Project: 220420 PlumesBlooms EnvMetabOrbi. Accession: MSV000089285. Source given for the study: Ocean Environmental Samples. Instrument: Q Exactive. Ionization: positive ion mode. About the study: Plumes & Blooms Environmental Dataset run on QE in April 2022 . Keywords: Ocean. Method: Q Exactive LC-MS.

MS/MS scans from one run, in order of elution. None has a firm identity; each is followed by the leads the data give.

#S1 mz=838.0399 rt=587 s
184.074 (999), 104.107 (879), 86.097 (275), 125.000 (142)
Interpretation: By mass alone: 104.107 C5H14NO+, 86.097 C5H12N+. Often a marker: 104.107 (choline); isomers are possible.

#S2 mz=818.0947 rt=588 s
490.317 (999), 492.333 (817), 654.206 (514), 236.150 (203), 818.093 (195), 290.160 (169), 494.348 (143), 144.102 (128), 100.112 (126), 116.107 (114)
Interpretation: By mass alone: 144.102 C7H14NO2+, 116.107 C6H14NO+, 100.112 C6H14N+.

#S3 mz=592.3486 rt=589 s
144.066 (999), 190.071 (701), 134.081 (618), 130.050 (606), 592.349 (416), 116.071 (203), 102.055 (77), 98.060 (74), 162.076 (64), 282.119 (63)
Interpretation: Ion formula probably C32H50NO9+. A better scan would help confirm this.
Peaks: 98.060: C5H8NO+; 102.055: C4H8NO2+; 116.071: C5H10NO2+; 130.050: C5H8NO3+; 134.081: C5H12NO3+; 144.066: C6H10NO3+; 162.076: C6H12NO4+; 190.071: C7H12NO5+; 282.119: C10H20NO8+; 592.349: precursor

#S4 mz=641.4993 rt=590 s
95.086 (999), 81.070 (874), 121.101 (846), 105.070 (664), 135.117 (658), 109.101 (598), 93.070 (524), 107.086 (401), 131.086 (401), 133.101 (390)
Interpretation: Ion C37H69O8+, likely [M+H]+ of C37H68O8; structure open.
Peaks: 81.070: C6H9+; 93.070: C7H9+; 95.086: C7H11+; 105.070: C8H9+; 107.086: C8H11+; 109.101: C8H13+; 121.101: C9H13+; 131.086: C10H11+; 133.101: C10H13+; 135.117: C10H15+

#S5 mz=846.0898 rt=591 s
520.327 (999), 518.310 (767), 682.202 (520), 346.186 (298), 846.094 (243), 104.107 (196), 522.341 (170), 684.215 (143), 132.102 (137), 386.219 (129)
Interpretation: By mass alone: 132.102 C6H14NO2+, 104.107 C5H14NO+. Often a marker: 104.107 (choline); isomers are possible.

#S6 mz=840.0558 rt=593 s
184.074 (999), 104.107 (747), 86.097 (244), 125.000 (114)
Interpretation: By mass alone: 104.107 C5H14NO+, 86.097 C5H12N+. Often a marker: 104.107 (choline); isomers are possible.

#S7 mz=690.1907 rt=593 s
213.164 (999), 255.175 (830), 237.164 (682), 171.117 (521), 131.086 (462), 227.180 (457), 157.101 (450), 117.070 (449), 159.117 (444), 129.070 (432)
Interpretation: By mass alone: 171.117 C13H15+, 159.117 C12H15+, 157.101 C12H13+, 131.086 C10H11+, 129.070 C10H9+, 117.070 C9H9+.

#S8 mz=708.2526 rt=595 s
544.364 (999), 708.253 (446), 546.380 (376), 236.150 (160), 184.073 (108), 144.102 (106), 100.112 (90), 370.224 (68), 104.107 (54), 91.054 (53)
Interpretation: By mass alone: 144.102 C7H14NO2+, 104.107 C5H14NO+, 100.112 C6H14N+, 91.054 C7H7+.
